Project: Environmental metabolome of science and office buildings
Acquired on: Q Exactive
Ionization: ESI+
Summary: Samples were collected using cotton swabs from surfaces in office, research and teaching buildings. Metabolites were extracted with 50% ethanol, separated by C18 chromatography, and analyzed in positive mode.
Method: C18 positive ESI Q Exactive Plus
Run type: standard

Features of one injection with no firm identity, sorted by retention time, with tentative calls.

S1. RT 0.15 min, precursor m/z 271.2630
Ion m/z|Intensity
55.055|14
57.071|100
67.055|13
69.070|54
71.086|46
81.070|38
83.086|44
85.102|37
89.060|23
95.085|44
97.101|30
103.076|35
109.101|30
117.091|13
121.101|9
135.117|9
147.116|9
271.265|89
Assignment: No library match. No confident formula. By mass alone: 103.076 C5H11O2+, 97.101 C7H13+, 89.060 C4H9O2+, 85.102 C6H13+, 83.086 C6H11+, 69.070 C5H9+, 57.071 C4H9+, 55.055 C4H7+. Commonly read as 89.060 (polyethylene glycol unit), though other structures fit.

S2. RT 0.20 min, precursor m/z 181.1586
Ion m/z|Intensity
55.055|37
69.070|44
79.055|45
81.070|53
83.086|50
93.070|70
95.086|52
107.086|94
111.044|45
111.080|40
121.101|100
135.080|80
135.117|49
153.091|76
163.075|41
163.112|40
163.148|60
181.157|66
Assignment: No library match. No confident formula. Precursor loses H2O to 163.148, C2H6O to 135.117. By mass alone: 163.148 C12H19+, 135.117 C10H15+, 121.101 C9H13+, 107.086 C8H11+, 95.086 C7H11+, 93.070 C7H9+, 83.086 C6H11+, 81.070 C6H9+.

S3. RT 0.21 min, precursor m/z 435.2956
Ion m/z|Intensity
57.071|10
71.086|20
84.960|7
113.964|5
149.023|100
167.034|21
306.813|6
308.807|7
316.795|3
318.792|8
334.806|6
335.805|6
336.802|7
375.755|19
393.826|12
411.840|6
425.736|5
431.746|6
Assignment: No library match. No confident formula. By mass alone: 71.086 C5H11+, 57.071 C4H9+.

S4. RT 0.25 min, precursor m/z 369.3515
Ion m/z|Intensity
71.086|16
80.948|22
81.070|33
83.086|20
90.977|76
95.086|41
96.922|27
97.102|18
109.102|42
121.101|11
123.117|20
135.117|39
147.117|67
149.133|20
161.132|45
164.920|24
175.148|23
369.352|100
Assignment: Fragment formulas: 161.132 C12H17+, 147.117 C11H15+, 109.102 C8H13+, 95.086 C7H11+. The ion is C27H45+. Estimated probability 1.00.

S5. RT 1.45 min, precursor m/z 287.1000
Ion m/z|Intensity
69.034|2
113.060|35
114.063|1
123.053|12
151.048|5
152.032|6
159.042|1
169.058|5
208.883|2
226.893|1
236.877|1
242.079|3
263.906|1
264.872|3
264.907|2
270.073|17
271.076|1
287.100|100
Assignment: Likely Phenylacetylglutamine, NC(=O)CCC(NC(=O)Cc1ccccc1)C(=O)O (C13H16N2O4, [M+Na]+). Class: Carboxylic acids and derivatives. Estimated probability 0.85.
Possible structures for C13H16N2O4 [M+Na]+ (probability): Phenylacetylglutamine, NC(=O)CCC(NC(=O)Cc1ccccc1)C(=O)O: 85% | something else: 15%

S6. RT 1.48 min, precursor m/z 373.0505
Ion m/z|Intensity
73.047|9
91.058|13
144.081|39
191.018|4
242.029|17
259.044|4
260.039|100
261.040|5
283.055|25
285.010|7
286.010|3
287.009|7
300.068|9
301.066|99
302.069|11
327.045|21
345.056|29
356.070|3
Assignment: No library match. No confident formula. Precursor loses CO to 345.056, CH2O2 to 327.045. By mass alone: 144.081 C10H10N+.

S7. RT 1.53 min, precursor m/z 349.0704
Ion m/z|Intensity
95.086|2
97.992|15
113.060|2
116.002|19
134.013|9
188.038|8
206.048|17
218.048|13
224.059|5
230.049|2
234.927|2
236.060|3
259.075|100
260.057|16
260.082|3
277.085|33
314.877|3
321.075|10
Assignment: Reads as calcium adduct ion (CaC14H17N2O6+). Estimated probability 0.61.

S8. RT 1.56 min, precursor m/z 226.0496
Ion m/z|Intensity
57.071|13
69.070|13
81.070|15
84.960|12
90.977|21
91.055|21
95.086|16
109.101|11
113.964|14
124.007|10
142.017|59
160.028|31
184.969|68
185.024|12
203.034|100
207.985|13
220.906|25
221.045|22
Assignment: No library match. No confident formula. By mass alone: 91.055 C7H7+, 69.070 C5H9+, 57.071 C4H9+. Commonly read as 91.055 (benzyl or tropylium), though other structures fit.

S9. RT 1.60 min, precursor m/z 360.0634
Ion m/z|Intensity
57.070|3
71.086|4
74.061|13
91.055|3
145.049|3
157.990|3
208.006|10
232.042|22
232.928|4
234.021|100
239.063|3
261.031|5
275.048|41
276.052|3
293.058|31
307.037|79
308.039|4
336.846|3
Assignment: Reads as iron adduct ion (FeC15H18N3O4+). Estimated probability 0.63.

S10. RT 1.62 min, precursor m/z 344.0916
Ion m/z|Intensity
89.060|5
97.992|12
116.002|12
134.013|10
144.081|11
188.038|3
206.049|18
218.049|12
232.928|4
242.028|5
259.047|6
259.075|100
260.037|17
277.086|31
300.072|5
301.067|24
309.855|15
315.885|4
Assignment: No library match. No confident formula. By mass alone: 144.081 C10H10N+, 89.060 C4H9O2+.

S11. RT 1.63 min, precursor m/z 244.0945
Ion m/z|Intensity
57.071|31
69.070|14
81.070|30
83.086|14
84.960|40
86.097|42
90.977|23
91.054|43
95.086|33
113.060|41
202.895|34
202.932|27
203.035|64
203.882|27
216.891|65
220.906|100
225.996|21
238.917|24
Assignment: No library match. No confident formula. By mass alone: 113.060 C6H9O2+, 95.086 C7H11+, 91.054 C7H7+, 86.097 C5H12N+, 83.086 C6H11+, 81.070 C6H9+, 69.070 C5H9+, 57.071 C4H9+. Commonly read as 91.054 (benzyl or tropylium), 86.097 (leucine or isoleucine immonium), though other structures fit.

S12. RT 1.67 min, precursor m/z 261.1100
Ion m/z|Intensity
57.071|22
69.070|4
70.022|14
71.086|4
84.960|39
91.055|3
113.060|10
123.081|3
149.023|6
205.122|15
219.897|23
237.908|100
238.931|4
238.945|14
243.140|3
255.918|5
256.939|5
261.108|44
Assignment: Tentative composition C13H18NaO4+.

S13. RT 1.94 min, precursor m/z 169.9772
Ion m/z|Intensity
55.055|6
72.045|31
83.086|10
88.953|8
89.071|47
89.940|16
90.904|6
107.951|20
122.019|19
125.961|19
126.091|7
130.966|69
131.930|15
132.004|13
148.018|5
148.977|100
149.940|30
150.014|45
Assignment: Reads as inorganic or metal-containing ion. Estimated probability 0.80.

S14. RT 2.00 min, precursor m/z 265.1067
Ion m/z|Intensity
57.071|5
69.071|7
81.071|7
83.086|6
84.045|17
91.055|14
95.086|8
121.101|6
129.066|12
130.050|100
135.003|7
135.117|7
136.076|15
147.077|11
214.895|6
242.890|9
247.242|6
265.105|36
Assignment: Tentative composition C14H17O5+. The call may need more than this one scan. Much of the strong signal is not assigned to this ion.

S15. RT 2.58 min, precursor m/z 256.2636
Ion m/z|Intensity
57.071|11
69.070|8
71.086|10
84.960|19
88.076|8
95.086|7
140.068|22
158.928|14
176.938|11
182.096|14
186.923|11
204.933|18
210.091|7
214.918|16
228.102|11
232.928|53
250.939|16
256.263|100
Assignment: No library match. No confident formula. By mass alone: 88.076 C4H10NO+, 71.086 C5H11+, 69.070 C5H9+.

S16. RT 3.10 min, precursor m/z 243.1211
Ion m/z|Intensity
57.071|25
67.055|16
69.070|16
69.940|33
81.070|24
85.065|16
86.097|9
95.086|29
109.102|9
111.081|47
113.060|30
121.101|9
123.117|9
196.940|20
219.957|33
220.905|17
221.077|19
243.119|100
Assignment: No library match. No confident formula. By mass alone: 113.060 C6H9O2+, 111.081 C7H11O+, 95.086 C7H11+, 85.065 C5H9O+, 81.070 C6H9+, 69.070 C5H9+, 67.055 C5H7+, 57.071 C4H9+.

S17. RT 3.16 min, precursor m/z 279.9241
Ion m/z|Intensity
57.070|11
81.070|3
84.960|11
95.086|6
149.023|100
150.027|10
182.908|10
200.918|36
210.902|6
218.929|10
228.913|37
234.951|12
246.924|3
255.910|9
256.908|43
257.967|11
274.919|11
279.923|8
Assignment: Reads as inorganic or metal-containing ion. Estimated probability 0.80.

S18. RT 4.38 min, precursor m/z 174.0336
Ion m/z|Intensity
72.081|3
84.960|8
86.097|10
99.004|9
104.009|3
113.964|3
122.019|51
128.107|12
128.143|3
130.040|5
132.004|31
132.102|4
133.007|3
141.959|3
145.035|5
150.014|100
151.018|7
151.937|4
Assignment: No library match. No confident formula.

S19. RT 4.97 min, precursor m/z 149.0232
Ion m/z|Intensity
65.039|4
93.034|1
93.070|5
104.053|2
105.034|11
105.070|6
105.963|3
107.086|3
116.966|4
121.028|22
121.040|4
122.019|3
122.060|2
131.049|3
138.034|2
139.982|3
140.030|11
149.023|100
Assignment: Fragments: 121.028 C7H5O2+, 105.034 C7H5O+, 65.039 C5H5+. The ion is C8H5O3+. Possibly formed in the source.

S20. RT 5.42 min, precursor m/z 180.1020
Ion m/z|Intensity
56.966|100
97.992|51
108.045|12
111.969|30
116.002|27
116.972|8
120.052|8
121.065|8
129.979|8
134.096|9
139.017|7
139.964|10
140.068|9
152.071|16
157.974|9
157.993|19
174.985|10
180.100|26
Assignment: Fragment formulas: 152.071 C8H10NO2+, 134.096 C9H12N+, 121.065 C8H9O+, 108.045 C6H6NO+. Tentative composition C10H14NO2+. Much of the strong signal is not assigned to this ion.

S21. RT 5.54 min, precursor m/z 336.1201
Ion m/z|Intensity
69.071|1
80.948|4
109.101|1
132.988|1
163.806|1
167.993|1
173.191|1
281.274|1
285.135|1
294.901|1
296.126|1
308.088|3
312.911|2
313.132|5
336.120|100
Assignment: The ion is C18H19NNaO4+. Another ion of the same compound would help confirm this.

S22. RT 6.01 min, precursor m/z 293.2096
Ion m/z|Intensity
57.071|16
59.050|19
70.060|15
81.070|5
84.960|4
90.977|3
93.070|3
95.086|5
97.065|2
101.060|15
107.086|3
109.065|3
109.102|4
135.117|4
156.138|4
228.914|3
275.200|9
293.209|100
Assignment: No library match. No confident formula. Precursor loses H2O to 275.200. By mass alone: 135.117 C10H15+, 109.102 C8H13+, 101.060 C5H9O2+, 95.086 C7H11+, 93.070 C7H9+, 81.070 C6H9+, 59.050 C3H7O+, 57.071 C4H9+.

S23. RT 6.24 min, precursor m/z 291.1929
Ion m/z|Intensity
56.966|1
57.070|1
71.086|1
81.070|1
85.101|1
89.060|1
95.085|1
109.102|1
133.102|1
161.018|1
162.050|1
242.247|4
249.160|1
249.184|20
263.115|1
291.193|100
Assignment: Tentative composition C16H28NaO3+. Another ion of the same compound would help confirm this.

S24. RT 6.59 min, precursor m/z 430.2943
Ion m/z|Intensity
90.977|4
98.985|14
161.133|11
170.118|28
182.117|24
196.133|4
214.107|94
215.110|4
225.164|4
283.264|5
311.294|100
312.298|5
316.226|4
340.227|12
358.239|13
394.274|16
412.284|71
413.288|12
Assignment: Peaks explained: 412.284 C26H38NO3+, 214.107 C10H16NO4+, 182.117 C10H16NO2+, 170.118 C9H16NO2+. The ion is C26H40NO4+. Estimated probability 1.00.

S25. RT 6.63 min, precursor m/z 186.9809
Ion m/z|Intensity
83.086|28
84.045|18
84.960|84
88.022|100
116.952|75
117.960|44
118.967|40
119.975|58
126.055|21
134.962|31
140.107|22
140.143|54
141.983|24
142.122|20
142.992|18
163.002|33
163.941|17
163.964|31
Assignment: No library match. No confident formula. Precursor loses CO2 to 142.992.
